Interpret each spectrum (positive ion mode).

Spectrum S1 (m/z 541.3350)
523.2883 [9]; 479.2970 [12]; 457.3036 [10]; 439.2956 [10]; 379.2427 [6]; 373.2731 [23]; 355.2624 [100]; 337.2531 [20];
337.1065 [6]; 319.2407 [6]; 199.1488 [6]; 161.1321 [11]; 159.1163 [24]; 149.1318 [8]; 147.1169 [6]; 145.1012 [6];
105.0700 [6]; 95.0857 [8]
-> C29H49O9+; most likely C29H48O9 as [M+H]+. No structure assigned. Eluted at 11.6 min.

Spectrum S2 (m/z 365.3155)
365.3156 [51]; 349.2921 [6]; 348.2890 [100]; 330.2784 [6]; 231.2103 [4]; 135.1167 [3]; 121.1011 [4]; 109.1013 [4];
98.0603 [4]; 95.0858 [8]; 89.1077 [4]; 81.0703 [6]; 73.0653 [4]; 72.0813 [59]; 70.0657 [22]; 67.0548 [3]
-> Tentatively the lipid FA 18:3;O amide of putrescine (C22H40N2O2, [M+H]+). Eluted at 11.6 min.
Peak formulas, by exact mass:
  70.0657 C4H8N+
  72.0813 C4H10N+
  81.0703 C6H9+
  95.0858 C7H11+
  98.0603 C5H8NO+
  109.1013 C8H13+
  231.2103 C17H27+ (loss of C5H14N2O2)
  330.2784 C22H36NO+ (loss of H2O + NH3)
  348.2890 C22H38NO2+ (loss of NH3)
  365.3156 C22H41N2O2+ precursor

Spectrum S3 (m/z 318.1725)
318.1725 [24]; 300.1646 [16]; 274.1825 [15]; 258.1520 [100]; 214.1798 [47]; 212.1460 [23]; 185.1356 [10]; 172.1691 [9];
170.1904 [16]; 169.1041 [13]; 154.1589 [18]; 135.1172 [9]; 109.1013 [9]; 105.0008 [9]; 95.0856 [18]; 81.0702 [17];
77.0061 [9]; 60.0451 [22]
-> C15H28NO4S+; most likely C15H27NO4S as [M+H]+. No structure assigned. Likely class: Carboxylic acids and derivatives. Eluted at 11.6 min.
Peak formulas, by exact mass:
  60.0451 C2H6NO+
  77.0061 C2H5OS+
  81.0702 C6H9+
  95.0856 C7H11+
  105.0008 C3H5O2S+
  109.1013 C8H13+
  135.1172 C10H15+ (loss of C5H13NO4S)
  154.1589 C10H20N+ (loss of C5H8O4S)
  169.1041 C10H17S+ (loss of C5H11NO4)
  170.1904 C11H24N+ (loss of C4H4O4S)
  172.1691 C10H22NO+ (loss of C5H6O3S)
  185.1356 C11H21S+ (loss of C4H7NO4)
  212.1460 C12H22NS+ (loss of C3H6O4)
  214.1798 C12H24NO2+ (loss of C3H4O2S)
  258.1520 C13H24NO2S+ (loss of C2H4O2)
  274.1825 C14H28NO2S+ (loss of CO2)
  318.1725 C15H28NO4S+ precursor

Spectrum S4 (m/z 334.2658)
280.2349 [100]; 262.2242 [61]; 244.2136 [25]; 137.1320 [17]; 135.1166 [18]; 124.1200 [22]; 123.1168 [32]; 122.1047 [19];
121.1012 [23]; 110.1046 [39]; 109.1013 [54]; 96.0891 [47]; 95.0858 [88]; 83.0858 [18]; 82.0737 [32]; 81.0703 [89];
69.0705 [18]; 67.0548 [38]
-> C18H37O5+; most likely C18H36O5 as [M+H]+. No structure assigned. The selected precursor is its M+1 isotope peak. Eluted at 11.7 min.

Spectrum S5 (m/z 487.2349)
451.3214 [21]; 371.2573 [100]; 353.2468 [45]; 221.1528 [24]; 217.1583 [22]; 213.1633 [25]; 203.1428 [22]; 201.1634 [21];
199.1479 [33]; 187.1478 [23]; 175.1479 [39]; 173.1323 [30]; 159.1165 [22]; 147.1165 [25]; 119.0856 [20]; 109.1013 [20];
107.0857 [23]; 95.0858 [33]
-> Tentative composition C24H39O8S+. The call may need more than this one scan. Eluted at 11.7 min.
Peak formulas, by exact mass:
  95.0858 C7H11+
  107.0857 C8H11+
  109.1013 C8H13+
  119.0856 C9H11+
  147.1165 C11H15+
  159.1165 C12H15+
  173.1323 C13H17+
  175.1479 C13H19+
  187.1478 C14H19+
  199.1479 C15H19+
  201.1634 C15H21+
  203.1428 C14H19O+
  213.1633 C16H21+
  217.1583 C15H21O+
  221.1528 C14H21O2+

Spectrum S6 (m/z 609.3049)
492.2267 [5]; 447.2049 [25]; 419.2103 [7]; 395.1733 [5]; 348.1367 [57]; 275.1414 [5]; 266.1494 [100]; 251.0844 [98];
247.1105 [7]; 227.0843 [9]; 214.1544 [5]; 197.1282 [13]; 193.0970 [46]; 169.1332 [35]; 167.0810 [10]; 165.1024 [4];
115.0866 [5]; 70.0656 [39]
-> Fragments with one fitting formula: 169.1332 C9H17N2O+, 167.0810 C8H11N2O2+. Eluted at 11.7 min.

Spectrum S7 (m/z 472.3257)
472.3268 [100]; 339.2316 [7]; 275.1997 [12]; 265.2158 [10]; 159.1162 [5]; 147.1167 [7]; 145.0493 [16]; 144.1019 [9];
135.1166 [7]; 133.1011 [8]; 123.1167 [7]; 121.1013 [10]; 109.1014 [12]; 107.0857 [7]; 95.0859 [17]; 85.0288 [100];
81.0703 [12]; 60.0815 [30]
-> C25H46NO7+; most likely C25H45NO7 as [M+H]+. No structure assigned. Likely class: Fatty Acyls. Eluted at 11.7 min.
Peak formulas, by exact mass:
  60.0815 C3H10N+
  81.0703 C6H9+
  85.0288 C4H5O2+
  95.0859 C7H11+
  107.0857 C8H11+
  109.1014 C8H13+
  121.1013 C9H13+
  123.1167 C9H15+
  133.1011 C10H13+
  135.1166 C10H15+
  144.1019 C7H14NO2+
  145.0493 C6H9O4+
  147.1167 C11H15+
  159.1162 C12H15+
  265.2158 C17H29O2+
  339.2316 C23H31O2+ (loss of C2H15NO5)
  472.3268 C25H46NO7+ precursor

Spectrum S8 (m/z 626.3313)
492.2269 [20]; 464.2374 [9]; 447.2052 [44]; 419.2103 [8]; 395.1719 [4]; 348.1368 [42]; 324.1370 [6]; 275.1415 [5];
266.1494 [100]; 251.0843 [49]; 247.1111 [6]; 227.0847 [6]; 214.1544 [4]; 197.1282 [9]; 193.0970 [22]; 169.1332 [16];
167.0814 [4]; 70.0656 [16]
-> Fragments with one fitting formula: 169.1332 C9H17N2O+, 70.0656 C4H8N+. Commonly read as 70.0656 (proline immonium), though other structures fit. Eluted at 11.7 min.

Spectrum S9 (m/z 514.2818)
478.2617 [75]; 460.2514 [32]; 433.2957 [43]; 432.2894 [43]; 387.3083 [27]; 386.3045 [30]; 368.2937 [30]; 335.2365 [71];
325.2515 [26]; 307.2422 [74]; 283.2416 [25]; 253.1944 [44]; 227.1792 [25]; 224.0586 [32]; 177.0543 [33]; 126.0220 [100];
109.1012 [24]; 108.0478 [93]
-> C26H44NO7S+; most likely C26H43NO7S as [M+H]+. No structure assigned. Eluted at 11.7 min.
Structure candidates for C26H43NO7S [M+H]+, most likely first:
  CC(CC(O)C(=O)NCCS(=O)(=O)O)C1C=CC2C3C(O)CC4CC(O)CCC4(C)C3CCC12C (in silico), p=0.11
  CC(=CCC(=O)NCCS(=O)(=O)O)C1CCC2C3C(O)C(O)C4CC(O)CCC4(C)C3CCC12C (in silico), p=0.04
  not listed, p=0.85
Peak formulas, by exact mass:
  108.0478 C3H10NOS+
  109.1012 C8H13+
  126.0220 C2H8NO3S+
  177.0543 C10H9O3+
  224.0586 C7H14NO5S+
  227.1792 C17H23+
  253.1944 C19H25+
  283.2416 C21H31+
  307.2422 C23H31+
  325.2515 C23H33O+ (loss of C3H11NO6S)
  335.2365 C24H31O+ (loss of C2H13NO6S)
  368.2937 C25H38NO+ (loss of CH6O6S)
  386.3045 C25H40NO2+ (loss of CH4O5S)
  433.2957 C26H41O5+ (loss of H3NO2S)
  460.2514 C26H38NO4S+ (loss of 3 H2O)
  478.2617 C26H40NO5S+ (loss of 2 H2O)

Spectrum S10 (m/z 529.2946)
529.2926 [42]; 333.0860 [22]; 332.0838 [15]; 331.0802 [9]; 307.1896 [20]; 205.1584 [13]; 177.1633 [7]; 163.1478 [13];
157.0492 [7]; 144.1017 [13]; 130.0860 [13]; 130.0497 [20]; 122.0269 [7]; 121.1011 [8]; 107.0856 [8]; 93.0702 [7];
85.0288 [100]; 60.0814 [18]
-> Fragments with one fitting formula: 163.1478 C12H19+, 157.0492 C7H9O4+, 144.1017 C7H14NO2+, 130.0860 C6H12NO2+, 130.0497 C5H8NO3+, 121.1011 C9H13+, 107.0856 C8H11+, 93.0702 C7H9+, 85.0288 C4H5O2+. Commonly read as 85.0288 (the acylcarnitine marker), though other structures fit. Eluted at 11.7 min.

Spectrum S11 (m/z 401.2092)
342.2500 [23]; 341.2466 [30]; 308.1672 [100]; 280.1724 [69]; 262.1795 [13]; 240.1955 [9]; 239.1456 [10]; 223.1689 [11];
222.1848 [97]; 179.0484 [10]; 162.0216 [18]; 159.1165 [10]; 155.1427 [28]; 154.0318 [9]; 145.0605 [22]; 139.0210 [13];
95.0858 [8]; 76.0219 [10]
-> C19H33N2O5S+; most likely C19H32N2O5S as [M+H]+. No structure assigned. Likely class: Carboxylic acids and derivatives. Eluted at 11.8 min.
Peak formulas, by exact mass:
  76.0219 C2H6NS+
  95.0858 C7H11+
  139.0210 C7H7OS+
  145.0605 C5H9N2O3+
  154.0318 C7H8NOS+
  155.1427 C10H19O+
  159.1165 C12H15+
  162.0216 C5H8NO3S+
  222.1848 C14H24NO+ (loss of C5H9NO4S)
  223.1689 C14H23O2+ (loss of C5H10N2O3S)
  239.1456 C14H23OS+ (loss of C5H10N2O4)
  240.1955 C14H26NO2+ (loss of C5H7NO3S)
  262.1795 C16H24NO2+ (loss of C3H9NO3S)
  280.1724 C16H26NOS+ (loss of C3H7NO4)
  308.1672 C17H26NO2S+ (loss of C2H7NO3)

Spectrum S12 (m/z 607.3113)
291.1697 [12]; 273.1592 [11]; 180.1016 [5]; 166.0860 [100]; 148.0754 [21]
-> Tentative composition C33H43N4O7+. Likely class: Tetrapyrroles and derivatives. Eluted at 11.8 min.
Peak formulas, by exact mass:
  148.0754 C9H10NO+
  166.0860 C9H12NO2+
  180.1016 C10H14NO2+
  273.1592 C16H21N2O2+
  291.1697 C16H23N2O3+

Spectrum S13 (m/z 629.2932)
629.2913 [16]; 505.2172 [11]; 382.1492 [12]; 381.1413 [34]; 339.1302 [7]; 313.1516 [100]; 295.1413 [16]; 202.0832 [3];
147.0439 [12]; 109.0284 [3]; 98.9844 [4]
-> C33H42N4NaO7+; most likely C33H42N4O7 as [M+Na]+. No structure assigned. Likely class: Tetrapyrroles and derivatives. Eluted at 11.8 min.
Peak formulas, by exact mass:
  147.0439 C9H7O2+
  295.1413 C16H20N2NaO2+
  313.1516 C16H22N2NaO3+
  339.1302 C14H19N4O6+
  505.2172 C26H32N3NaO6+•
  629.2913 C33H42N4NaO7+ precursor

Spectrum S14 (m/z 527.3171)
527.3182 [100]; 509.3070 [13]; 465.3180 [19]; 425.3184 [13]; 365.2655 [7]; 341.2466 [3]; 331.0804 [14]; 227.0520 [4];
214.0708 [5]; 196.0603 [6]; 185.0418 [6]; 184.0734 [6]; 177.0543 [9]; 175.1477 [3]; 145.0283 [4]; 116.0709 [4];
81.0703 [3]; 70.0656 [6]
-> Losses from the precursor: H2O to 509.3070, C6H10O5 to 365.2655. Fragments with one fitting formula: 116.0709 C5H10NO2+, 81.0703 C6H9+. Eluted at 11.8 min.

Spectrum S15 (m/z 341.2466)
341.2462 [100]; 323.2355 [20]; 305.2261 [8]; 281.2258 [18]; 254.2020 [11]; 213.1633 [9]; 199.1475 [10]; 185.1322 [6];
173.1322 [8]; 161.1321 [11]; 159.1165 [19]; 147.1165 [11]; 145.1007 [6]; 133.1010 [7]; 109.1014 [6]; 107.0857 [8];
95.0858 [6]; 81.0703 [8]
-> C23H33O2+; most likely C23H36O4 as [M+H-2H2O]+. No structure assigned. Eluted at 11.8 min.
Structure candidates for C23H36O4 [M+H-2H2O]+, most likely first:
  CC(CC(=O)O)C1C=CC2C3C(O)CC4CC(O)CCC4(C)C3CCC12C (in silico), p=0.18
  CC(CC(=O)O)C1CCC2C3C=CC4CC(O)CCC4(C)C3CC(O)C12C, p=0.12
  not listed, p=0.70
Peak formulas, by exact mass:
  81.0703 C6H9+
  95.0858 C7H11+
  107.0857 C8H11+
  109.1014 C8H13+
  133.1010 C10H13+
  145.1007 C11H13+ (loss of C12H20O2)
  147.1165 C11H15+ (loss of C12H18O2)
  159.1165 C12H15+ (loss of C11H18O2)
  161.1321 C12H17+ (loss of C11H16O2)
  173.1322 C13H17+ (loss of C10H16O2)
  185.1322 C14H17+ (loss of C9H16O2)
  199.1475 C15H19+ (loss of C8H14O2)
  213.1633 C16H21+ (loss of C7H12O2)
  254.2020 C19H26+•
  281.2258 C21H29+ (loss of C2H4O2)
  305.2261 C23H29+ (loss of 2 H2O)
  341.2462 C23H33O2+ precursor

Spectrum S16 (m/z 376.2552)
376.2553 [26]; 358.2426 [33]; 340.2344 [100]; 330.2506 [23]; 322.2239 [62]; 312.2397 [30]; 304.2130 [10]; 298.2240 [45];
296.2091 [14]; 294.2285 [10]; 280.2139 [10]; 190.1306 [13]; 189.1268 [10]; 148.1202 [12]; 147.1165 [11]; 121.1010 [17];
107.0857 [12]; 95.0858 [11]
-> Losses from the precursor: 2 H2O to 340.2344, CH2O2 to 330.2506, 3 H2O to 322.2239, CH2O2 + H2O to 312.2397. Fragments with one fitting formula: 147.1165 C11H15+, 121.1010 C9H13+, 107.0857 C8H11+, 95.0858 C7H11+. Eluted at 11.8 min.

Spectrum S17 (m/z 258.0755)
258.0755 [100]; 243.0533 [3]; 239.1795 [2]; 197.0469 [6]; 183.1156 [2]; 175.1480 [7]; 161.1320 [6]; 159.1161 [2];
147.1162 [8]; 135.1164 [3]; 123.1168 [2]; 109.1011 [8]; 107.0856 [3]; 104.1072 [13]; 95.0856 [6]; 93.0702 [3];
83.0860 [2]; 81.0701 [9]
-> Fragments with one fitting formula: 107.0856 C8H11+, 104.1072 C5H14NO+, 95.0856 C7H11+, 93.0702 C7H9+, 83.0860 C6H11+, 81.0701 C6H9+. Commonly read as 104.1072 (choline), though other structures fit. Eluted at 11.9 min.

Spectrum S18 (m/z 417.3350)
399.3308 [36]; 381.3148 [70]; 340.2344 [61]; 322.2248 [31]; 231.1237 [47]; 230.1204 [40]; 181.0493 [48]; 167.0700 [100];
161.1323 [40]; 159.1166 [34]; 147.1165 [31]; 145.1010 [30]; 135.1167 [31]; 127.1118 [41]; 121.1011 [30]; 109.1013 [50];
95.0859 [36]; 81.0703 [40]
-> C27H45O3+; most likely C27H44O3 as [M+H]+. No structure assigned. Likely class: Steroids and steroid derivatives. Eluted at 11.9 min.
Structure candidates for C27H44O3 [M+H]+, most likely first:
  Secalciferol, C=C1CCC(O)CC1=CC=C1CCCC2(C)C1CCC2C(C)CCC(O)C(C)(C)O, p=0.10
  CC(C=O)CCC(O)C(C)C1CCC2C3CC=C4CC(O)CCC4(C)C3CCC12C, p=0.08
  not listed, p=0.82
Peak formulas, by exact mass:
  81.0703 C6H9+
  95.0859 C7H11+
  109.1013 C8H13+
  121.1011 C9H13+
  127.1118 C8H15O+
  135.1167 C10H15+
  145.1010 C11H13+
  147.1165 C11H15+
  159.1166 C12H15+
  161.1323 C12H17+
  167.0700 C9H11O3+
  381.3148 C27H41O+ (loss of 2 H2O)

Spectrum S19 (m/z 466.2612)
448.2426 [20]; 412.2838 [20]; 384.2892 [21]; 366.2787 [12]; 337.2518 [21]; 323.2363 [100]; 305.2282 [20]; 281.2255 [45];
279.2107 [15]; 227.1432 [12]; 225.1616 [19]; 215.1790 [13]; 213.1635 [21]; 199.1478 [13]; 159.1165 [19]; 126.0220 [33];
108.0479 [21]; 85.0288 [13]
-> Likely CC(CC(=O)NCCS(=O)(=O)O)C1CCC2C3C(O)CC4CC(O)CCC4(C)C3CC(O)C12C or a close isomer (C25H43NO7S, [M+H-2H2O]+). Eluted at 11.9 min.
Peak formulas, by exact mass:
  85.0288 C4H5O2+
  108.0479 C3H10NOS+
  126.0220 C2H8NO3S+
  159.1165 C12H15+
  199.1478 C15H19+
  213.1635 C16H21+
  215.1790 C16H23+
  227.1432 C16H19O+
  279.2107 C21H27+ (loss of C4H13NO5S)
  281.2255 C21H29+ (loss of C4H11NO5S)
  323.2363 C23H31O+ (loss of C2H9NO4S)
  337.2518 C24H33O+ (loss of CH7NO4S)
  366.2787 C25H36NO+ (loss of H4O4S)
  384.2892 C25H38NO2+ (loss of H2O3S)

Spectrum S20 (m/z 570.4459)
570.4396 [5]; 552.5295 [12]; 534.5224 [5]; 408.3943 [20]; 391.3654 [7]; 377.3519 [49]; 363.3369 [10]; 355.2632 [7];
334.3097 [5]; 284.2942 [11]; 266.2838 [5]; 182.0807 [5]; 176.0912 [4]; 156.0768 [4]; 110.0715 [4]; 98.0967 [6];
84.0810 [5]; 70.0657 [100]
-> Losses from the precursor: C6H10O5 to 408.3943. Fragments with one fitting formula: 98.0967 C6H12N+. Eluted at 12.0 min.

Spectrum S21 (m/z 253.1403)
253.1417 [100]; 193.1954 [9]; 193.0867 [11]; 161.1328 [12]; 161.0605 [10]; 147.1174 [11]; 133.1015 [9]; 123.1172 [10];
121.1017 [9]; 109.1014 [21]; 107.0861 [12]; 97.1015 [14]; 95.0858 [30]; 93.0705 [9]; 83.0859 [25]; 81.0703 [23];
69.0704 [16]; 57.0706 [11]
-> C12H22NaO4+; most likely C12H22O4 as [M+Na]+. No structure assigned. Eluted at 12.0 min.
Peak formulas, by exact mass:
  57.0706 C4H9+ (loss of C8H13NaO4)
  69.0704 C5H9+ (loss of C7H13NaO4)
  81.0703 C6H9+ (loss of C6H13NaO4)
  83.0859 C6H11+ (loss of C6H11NaO4)
  93.0705 C7H9+ (loss of C5H13NaO4)
  95.0858 C7H11+ (loss of C5H11NaO4)
  97.1015 C7H13+ (loss of C5H9NaO4)
  107.0861 C8H11+ (loss of C4H11NaO4)
  109.1014 C8H13+ (loss of C4H9NaO4)
  121.1017 C9H13+ (loss of C3H9NaO4)
  123.1172 C9H15+ (loss of C3H7NaO4)
  133.1015 C10H13+ (loss of C2H9NaO4)
  147.1174 C11H15+ (loss of CH7NaO4)
  161.1328 C12H17+ (loss of H5NaO4)
  253.1417 C12H22NaO4+ precursor

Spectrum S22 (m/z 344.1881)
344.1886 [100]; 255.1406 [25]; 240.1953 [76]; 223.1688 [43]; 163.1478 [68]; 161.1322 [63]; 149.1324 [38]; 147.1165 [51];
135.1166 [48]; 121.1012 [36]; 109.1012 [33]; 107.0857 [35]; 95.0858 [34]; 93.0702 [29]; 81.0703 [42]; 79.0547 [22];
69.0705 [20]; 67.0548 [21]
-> Formula candidates: C17H30NO4S+ (score 0.78, explains 88%). If right, neutral C17H29NO4S, [M+H]+. If C17H30NO4S+: peaks explained: 255.1406 C14H23O2S+, 240.1953 C14H26NO2+, 223.1688 C14H23O2+, 163.1478 C12H19+, 161.1322 C12H17+, 149.1324 C11H17+, 147.1165 C11H15+, 135.1166 C10H15+, 121.1012 C9H13+, 109.1012 C8H13+, 107.0857 C8H11+, 95.0858 C7H11+, 93.0702 C7H9+, 81.0703 C6H9+, 79.0547 C6H7+, 69.0705 C5H9+, 67.0548 C5H7+. Eluted at 12.0 min.

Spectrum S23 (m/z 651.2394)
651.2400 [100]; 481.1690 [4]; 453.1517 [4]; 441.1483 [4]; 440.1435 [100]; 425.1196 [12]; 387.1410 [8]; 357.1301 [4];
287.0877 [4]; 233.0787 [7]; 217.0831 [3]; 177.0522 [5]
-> Tentative composition C33H40NaO12+. Eluted at 12.0 min.
Peak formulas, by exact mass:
  177.0522 C8H10NaO3+
  233.0787 C11H14NaO4+
  357.1301 C18H22NaO6+
  387.1410 C19H24NaO7+
  425.1196 C21H22NaO8+
  440.1435 C22H25NaO8+•
  651.2400 C33H40NaO12+ precursor

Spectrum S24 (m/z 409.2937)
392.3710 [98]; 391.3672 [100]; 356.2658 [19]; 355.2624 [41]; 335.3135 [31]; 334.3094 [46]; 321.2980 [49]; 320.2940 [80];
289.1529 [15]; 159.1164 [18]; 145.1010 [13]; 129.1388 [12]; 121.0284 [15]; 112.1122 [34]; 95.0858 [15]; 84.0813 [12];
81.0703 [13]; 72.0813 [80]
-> Losses from the precursor: 3 H2O to 355.2624. Fragments with one fitting formula: 159.1164 C12H15+, 145.1010 C11H13+, 129.1388 C7H17N2+, 112.1122 C7H14N+, 95.0858 C7H11+, 81.0703 C6H9+. Eluted at 12.0 min.

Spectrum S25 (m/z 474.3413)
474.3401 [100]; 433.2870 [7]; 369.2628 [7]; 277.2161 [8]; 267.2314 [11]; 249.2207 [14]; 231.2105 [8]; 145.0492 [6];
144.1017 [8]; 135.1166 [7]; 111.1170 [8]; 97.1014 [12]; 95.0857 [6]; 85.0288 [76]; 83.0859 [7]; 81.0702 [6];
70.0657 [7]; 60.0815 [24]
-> Tentative composition C25H48NO7+. Eluted at 12.0 min.
Peak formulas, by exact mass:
  60.0815 C3H10N+
  70.0657 C4H8N+
  81.0702 C6H9+
  83.0859 C6H11+
  85.0288 C4H5O2+
  95.0857 C7H11+
  97.1014 C7H13+
  111.1170 C8H15+
  135.1166 C10H15+
  144.1017 C7H14NO2+
  145.0492 C6H9O4+
  231.2105 C17H27+
  249.2207 C17H29O+
  267.2314 C17H31O2+
  369.2628 C21H37O5+ (loss of C4H11NO2)
  474.3401 C25H48NO7+ precursor

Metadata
Sample origin: Mus musculus
Run details: treatment: high-fat diet
Study: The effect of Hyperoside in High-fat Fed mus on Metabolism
Tags: hyperin, intestinal flora, transcriptomics, metabolomics
